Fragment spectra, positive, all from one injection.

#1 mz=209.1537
71.0495 753 C4H7O+
81.0701 459 C6H9+
84.9599 999
93.0700 363 C7H9+
107.0857 534 C8H11+
121.0649 348 C8H9O+
121.1014 365
123.0806 357 C8H11O+
133.1013 641
139.1119 450 C9H15O+
143.9971 365
149.0600 396
151.1120 758 C10H15O+
209.1539 999 C13H21O2+ (precursor)
Call: C13H21O2+; most likely C13H20O2 as [M+H]+. No structure assigned. Estimated probability 0.78. Retention time: 3.3 min.
Candidates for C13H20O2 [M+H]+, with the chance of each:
CC(=O)C=CC12OC1(C)CCCC2(C)C, p=0.10
CC(=O)C=CC1C(C)=CC(O)CC1(C)C, p=0.06
none of these, p=0.84

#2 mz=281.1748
81.0702 591 C6H9+
93.0700 633 C7H9+
95.0492 831 C6H7O+
95.0858 552 C7H11+
107.0855 525 C8H11+
109.0648 531 C7H9O+
119.0855 535 C9H11+
121.1016 536
135.0804 472 C9H11O+
137.0960 632 C9H13O+
151.1121 474 C10H15O+
245.1539 594 C16H21O2+
263.1646 873 C16H23O3+
281.1732 999 C16H25O4+ (precursor)
Call: Ion formula C16H25O4+; adduct and structure open. A better scan would help confirm this. Estimated probability 0.98. Retention time: 3.5 min.

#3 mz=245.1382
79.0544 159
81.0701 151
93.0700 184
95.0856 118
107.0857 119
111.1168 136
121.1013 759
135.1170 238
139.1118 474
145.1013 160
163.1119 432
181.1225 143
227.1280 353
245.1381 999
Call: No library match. No formula scored well. Neutral losses: H2O to 227.1280, CH2O2 + H2O to 181.1225. By mass alone: 135.1170 C10H15+, 111.1168 C8H15+, 107.0857 C8H11+, 95.0856 C7H11+, 93.0700 C7H9+, 81.0701 C6H9+, 79.0544 C6H7+. Retention time: 2.9 min.

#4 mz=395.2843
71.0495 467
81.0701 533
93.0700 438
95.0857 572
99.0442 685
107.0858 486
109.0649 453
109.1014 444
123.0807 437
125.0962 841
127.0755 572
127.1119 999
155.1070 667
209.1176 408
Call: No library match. No formula scored well. By mass alone: 109.1014 C8H13+, 107.0858 C8H11+, 95.0857 C7H11+, 93.0700 C7H9+, 81.0701 C6H9+, 71.0495 C4H7O+. Retention time: 3.8 min.

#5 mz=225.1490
71.0495 306 C4H7O+
95.0492 241 C6H7O+
95.0857 243 C7H11+
99.0442 999 C5H7O2+
107.0856 269 C8H11+
109.0649 246 C7H9O+
111.0806 312 C7H11O+
137.0961 324 C9H13O+
147.1168 247 C11H15+
149.0963 746 C10H13O+
165.1276 243 C11H17O+
189.1274 269 C13H17O+
207.1382 993 C13H19O2+
225.1486 409 C13H21O3+ (precursor)
Call: C13H21O3+; most likely C13H20O3 as [M+H]+. No structure assigned. Estimated probability 0.90. Retention time: 3.0 min.

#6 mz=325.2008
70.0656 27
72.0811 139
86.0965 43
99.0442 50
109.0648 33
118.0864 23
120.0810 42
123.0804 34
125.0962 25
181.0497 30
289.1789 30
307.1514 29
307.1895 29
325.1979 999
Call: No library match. No formula scored well. Neutral losses: H2O to 307.1895, 2 H2O to 289.1789. By mass alone: 120.0810 C8H10N+, 118.0864 C5H12NO2+, 86.0965 C5H12N+, 72.0811 C4H10N+, 70.0656 C4H8N+. Often a marker: 120.0810 (phenylalanine immonium), 86.0965 (leucine or isoleucine immonium), 70.0656 (proline immonium); isomers are possible. Retention time: 2.7 min.

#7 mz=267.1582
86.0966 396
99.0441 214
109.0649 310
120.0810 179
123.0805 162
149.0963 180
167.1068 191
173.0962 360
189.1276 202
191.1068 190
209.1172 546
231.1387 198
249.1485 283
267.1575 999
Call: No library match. No formula scored well. Neutral losses: H2O to 249.1485. By mass alone: 120.0810 C8H10N+, 86.0966 C5H12N+. Often a marker: 120.0810 (phenylalanine immonium), 86.0966 (leucine or isoleucine immonium); isomers are possible. Retention time: 2.0 min.

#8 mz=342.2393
70.0655 209 C4H8N+
72.0811 61 C4H10N+
84.0810 58 C5H10N+
86.0966 999 C5H12N+
87.0997 23
110.0714 26
116.0707 977 C5H10NO2+
120.0809 24
129.1024 40 C6H13N2O+
181.0497 91 C9H9O4+
199.1806 458 C11H23N2O+
200.1836 20
227.1757 161 C12H23N2O2+
229.1549 41 C11H21N2O3+
Call: [M+H]+ of C17H31N3O4; a weak lead is Ile-Ile-Pro, CCC(C)C(N)C(=O)NC(C(=O)N1CCCC1C(=O)O)C(C)CC or something close to it. Class: Carboxylic acids and derivatives. Estimated probability 0.53. Retention time: 2.1 min.
Candidates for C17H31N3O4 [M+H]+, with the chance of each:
Ile-Ile-Pro, CCC(C)C(N)C(=O)NC(C(=O)N1CCCC1C(=O)O)C(C)CC, p=0.25
Ile-Leu-Pro, CCC(C)C(N)C(=O)NC(CC(C)C)C(=O)N1CCCC1C(=O)O, p=0.08
Leu-Ile-Pro, CCC(C)C(NC(=O)C(N)CC(C)C)C(=O)N1CCCC1C(=O)O, p=0.05
Leu-Leu-Pro, CC(C)CC(N)C(=O)NC(CC(C)C)C(=O)N1CCCC1C(=O)O, p=0.05
none of these, p=0.57

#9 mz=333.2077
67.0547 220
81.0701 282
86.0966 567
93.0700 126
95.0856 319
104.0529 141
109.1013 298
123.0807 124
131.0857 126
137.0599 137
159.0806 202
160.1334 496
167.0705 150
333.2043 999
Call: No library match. No formula scored well. By mass alone: 131.0857 C10H11+, 109.1013 C8H13+, 95.0856 C7H11+, 93.0700 C7H9+, 86.0966 C5H12N+, 81.0701 C6H9+, 67.0547 C5H7+. Often a marker: 86.0966 (leucine or isoleucine immonium); isomers are possible. Retention time: 3.6 min.

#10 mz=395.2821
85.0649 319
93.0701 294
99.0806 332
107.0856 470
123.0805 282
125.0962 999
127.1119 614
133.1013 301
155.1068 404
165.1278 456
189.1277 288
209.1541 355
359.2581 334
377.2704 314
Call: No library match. Tentative formulas, best first: C20H43O5S+ 0.15; C22H40N2O2P+ 0.11. Neutral losses: H2O to 377.2704. By mass alone: 107.0856 C8H11+, 93.0701 C7H9+. Retention time: 4.0 min.

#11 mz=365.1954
81.0701 116 C6H9+
93.0698 90 C7H9+
95.0492 108 C6H7O+
95.0856 122 C7H11+
97.0651 99 C6H9O+
99.0441 154 C5H7O2+
107.0855 134 C8H11+
109.1011 95 C8H13+
119.0856 96 C9H11+
121.1014 98
125.0963 103 C8H13O+
149.0959 87 C10H13O+
347.1850 114 C20H27O5+
365.1940 999 C20H29O6+ (precursor)
Call: Ion formula probably C20H29O6+. A better scan would help confirm this. Estimated probability 0.72. Retention time: 3.6 min.

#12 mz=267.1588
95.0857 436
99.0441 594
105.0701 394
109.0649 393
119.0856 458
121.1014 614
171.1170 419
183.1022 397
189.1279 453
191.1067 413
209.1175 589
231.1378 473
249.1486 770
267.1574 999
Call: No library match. No formula scored well. Neutral losses: H2O to 249.1486, 2 H2O to 231.1378. By mass alone: 119.0856 C9H11+, 105.0701 C8H9+, 95.0857 C7H11+. Retention time: 3.3 min.

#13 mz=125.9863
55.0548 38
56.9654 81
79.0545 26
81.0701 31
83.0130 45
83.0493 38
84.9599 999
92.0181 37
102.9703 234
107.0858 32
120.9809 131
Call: Likely calcium adduct ion: CaC3H4NO2+. Estimated probability 0.65. Retention time: 3.3 min.

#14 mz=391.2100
57.0704 78 C4H9+
71.0859 96 C5H11+
81.0701 38 C6H9+
99.0442 35 C5H7O2+
107.0856 39 C8H11+
125.0962 64 C8H13O+
149.0236 680 C8H5O3+
167.0341 67 C8H7O4+
189.1120 37 C9H17O4+
227.1277 84 C12H19O4+
235.0943 76 C11H16NaO4+
251.1255 210 C12H20NaO4+
373.1996 64 C20H30NaO5+
391.2102 999 C20H32NaO6+ (precursor)
Call: C20H32NaO6+; most likely C20H32O6 as [M+Na]+. No structure assigned. Estimated probability 0.74. Retention time: 3.4 min.

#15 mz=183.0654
95.0493 722 C6H7O+
95.0856 130 C7H11+
97.0649 114 C6H9O+
99.0442 148 C5H7O2+
113.9638 470
123.0442 999 C7H7O2+
123.0805 202
125.0598 189 C7H9O2+
131.9743 236
137.0962 147
140.0472 239 C7H8O3+•
155.0704 303 C8H11O3+
159.9694 116
165.0912 201
Call: [M+H]+ of C9H10O4; a weak lead is Syringaldehyde, COc1cc(C=O)cc(OC)c1O or something close to it. Class: Phenols. Estimated probability 0.55. Retention time: 2.4 min.
Candidates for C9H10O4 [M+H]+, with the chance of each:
Syringaldehyde, COc1cc(C=O)cc(OC)c1O, p=0.11
none of these, p=0.89

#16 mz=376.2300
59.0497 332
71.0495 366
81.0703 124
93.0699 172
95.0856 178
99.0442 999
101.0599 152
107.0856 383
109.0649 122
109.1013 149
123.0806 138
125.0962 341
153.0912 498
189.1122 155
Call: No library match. Tentative formulas, best first: C22H34NO2S+ 0.17. By mass alone: 109.1013 C8H13+, 107.0856 C8H11+, 95.0856 C7H11+, 93.0699 C7H9+, 81.0703 C6H9+, 71.0495 C4H7O+, 59.0497 C3H7O+. Retention time: 3.7 min.

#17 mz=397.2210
55.0548 180 C4H7+
67.0547 232 C5H7+
81.0701 142 C6H9+
83.0857 210 C6H11+
97.1013 734 C7H13+
107.0856 247 C8H11+
125.0962 999 C8H13O+
135.0804 144 C9H11O+
153.0912 170 C9H13O2+
171.1018 167 C9H15O3+
189.1122 847 C9H17O4+
227.1280 576 C12H19O4+
245.1383 232 C12H21O5+
397.2218 719 C19H34NaO7+ (precursor)
Call: Ion formula probably C19H34NaO7+. Another ion of the same compound would help confirm this. Estimated probability 0.54. Retention time: 4.0 min.

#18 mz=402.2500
84.0445 64
86.0966 999
99.0441 98 C5H7O2+
102.0551 87
109.0649 54 C7H9O+
111.0807 55 C7H11O+
160.1334 700 C8H18NO2+
183.1018 68 C10H15O3+
197.1289 190
215.1395 392
225.1250 57
243.1343 120
349.2008 138 C20H29O5+
367.2117 83 C20H31O6+
Call: Ion formula probably C20H36NO7+. A better scan would help confirm this. Estimated probability 0.88. Retention time: 3.1 min.

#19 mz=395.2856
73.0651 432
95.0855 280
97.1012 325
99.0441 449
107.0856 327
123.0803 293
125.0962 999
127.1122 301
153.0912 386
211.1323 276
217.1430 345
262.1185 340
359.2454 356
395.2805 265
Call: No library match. No formula scored well. By mass alone: 127.1122 C8H15O+, 107.0856 C8H11+, 97.1012 C7H13+, 95.0855 C7H11+, 73.0651 C4H9O+. Retention time: 3.6 min.

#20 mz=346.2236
81.0701 449 C6H9+
86.0966 470
93.0701 473 C7H9+
95.0856 541 C7H11+
99.0441 803 C5H7O2+
107.0856 522 C8H11+
123.0804 474 C8H11O+
125.0962 999 C8H13O+
127.0754 390 C7H11O2+
137.0598 511 C8H9O2+
225.1122 420
275.2003 362
293.2108 396
311.1852 509 C17H27O5+
Call: Ion formula probably C17H32NO6+. A better scan would help confirm this. Estimated probability 0.78. Retention time: 3.1 min.

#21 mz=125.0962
55.0548 135 C4H7+
56.9653 85
69.0339 94 C4H5O+
79.0545 201 C6H7+
81.0145 128
81.0701 172 C6H9+
83.0494 475 C5H7O+
84.9599 999
90.0197 103
102.9704 263
107.0856 774 C8H11+
111.0442 126
120.9809 132
125.0962 577 C8H13O+ (precursor)
Call: C8H13O+; most likely C8H12O as [M+H]+. No structure assigned. Estimated probability 0.75. Retention time: 2.1 min.

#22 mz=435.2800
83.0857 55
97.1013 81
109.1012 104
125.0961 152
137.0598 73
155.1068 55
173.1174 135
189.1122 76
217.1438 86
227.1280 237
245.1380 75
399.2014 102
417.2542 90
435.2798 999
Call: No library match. No formula scored well. By mass alone: 109.1012 C8H13+, 97.1013 C7H13+, 83.0857 C6H11+. Retention time: 3.6 min.

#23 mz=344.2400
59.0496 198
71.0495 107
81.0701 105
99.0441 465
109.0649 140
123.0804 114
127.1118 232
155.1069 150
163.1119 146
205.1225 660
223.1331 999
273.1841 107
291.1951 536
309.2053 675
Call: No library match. No formula scored well. By mass alone: 81.0701 C6H9+, 71.0495 C4H7O+, 59.0496 C3H7O+. Retention time: 3.6 min.

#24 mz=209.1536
71.0495 376 C4H7O+
84.9599 999
93.0700 302 C7H9+
99.0442 658 C5H7O2+
102.9703 239
107.0856 275 C8H11+
123.0805 984 C8H11O+
131.0856 243 C10H11+
133.1013 438
143.9969 418
151.1120 592 C10H15O+
173.1328 222 C13H17+
191.1431 221 C13H19O+
209.1540 261 C13H21O2+ (precursor)
Call: C13H21O2+; most likely C13H20O2 as [M+H]+. No structure assigned. Estimated probability 0.80. Retention time: 3.8 min.
Candidates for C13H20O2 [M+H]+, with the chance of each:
CC(=O)C=CC12OC1(C)CCCC2(C)C, p=0.10
CC(=O)C=CC1C(C)=CC(O)CC1(C)C, p=0.06
none of these, p=0.84

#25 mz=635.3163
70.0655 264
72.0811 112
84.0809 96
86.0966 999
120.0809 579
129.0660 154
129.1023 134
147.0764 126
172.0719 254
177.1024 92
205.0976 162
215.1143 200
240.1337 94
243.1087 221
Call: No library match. No formula scored well. By mass alone: 147.0764 C5H11N2O3+, 129.0660 C5H9N2O2+, 120.0809 C8H10N+, 86.0966 C5H12N+, 84.0809 C5H10N+, 72.0811 C4H10N+, 70.0655 C4H8N+. Often a marker: 120.0809 (phenylalanine immonium), 86.0966 (leucine or isoleucine immonium), 70.0655 (proline immonium); isomers are possible. Retention time: 2.2 min.

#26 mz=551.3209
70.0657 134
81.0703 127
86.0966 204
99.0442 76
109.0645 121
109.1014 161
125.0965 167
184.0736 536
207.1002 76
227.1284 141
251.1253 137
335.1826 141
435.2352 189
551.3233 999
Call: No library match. No formula scored well. By mass alone: 125.0965 C8H13O+, 109.1014 C8H13+, 86.0966 C5H12N+, 81.0703 C6H9+, 70.0657 C4H8N+. Often a marker: 70.0657 (proline immonium); isomers are possible. Retention time: 3.8 min.

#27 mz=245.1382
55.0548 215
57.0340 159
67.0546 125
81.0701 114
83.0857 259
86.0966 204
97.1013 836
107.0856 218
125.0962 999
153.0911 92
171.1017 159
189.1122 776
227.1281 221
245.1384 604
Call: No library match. No formula scored well. Neutral losses: H2O to 227.1281, C6H10O5 to 83.0857. By mass alone: 107.0856 C8H11+, 97.1013 C7H13+, 86.0966 C5H12N+, 83.0857 C6H11+, 81.0701 C6H9+, 67.0546 C5H7+, 57.0340 C3H5O+, 55.0548 C4H7+. Often a marker: 86.0966 (leucine or isoleucine immonium); isomers are possible. Retention time: 2.5 min.

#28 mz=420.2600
67.0547 152 C5H7+
83.0856 158 C6H11+
95.0857 965 C7H11+
97.1013 284 C7H13+
109.1015 189 C8H13+
123.0806 168 C8H11O+
125.0963 493 C8H13O+
141.0909 158 C8H13O2+
159.1022 155 C8H15O3+
189.1122 442 C9H17O4+
215.1280 312 C11H19O4+
227.1280 999 C12H19O4+
245.1386 530 C12H21O5+
385.2227 883 C20H33O7+
Call: Ion formula probably C20H38NO8+. Retention time: 3.9 min.

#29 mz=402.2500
70.0655 212
72.0812 200
86.0966 999
99.0442 342 C5H7O2+
109.0650 142 C7H9O+
120.0809 207
127.0754 210 C7H11O2+
159.0919 274
183.1022 164 C10H15O3+
255.1490 181
272.1753 347
331.1909 219 C20H27O4+
349.2009 449 C20H29O5+
367.2126 182 C20H31O6+
Call: Ion formula probably C20H36NO7+. A better scan would help confirm this. Estimated probability 0.90. Retention time: 2.9 min.

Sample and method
Source: Homo sapiens
MS platform: Q Exactive
Method: C18 positive ESI, Q Exactive
Material: vagina
Clinical group: healthy
Extract: ethanol-water (9:1)
Data set: Amerindians UrbanizationGradient
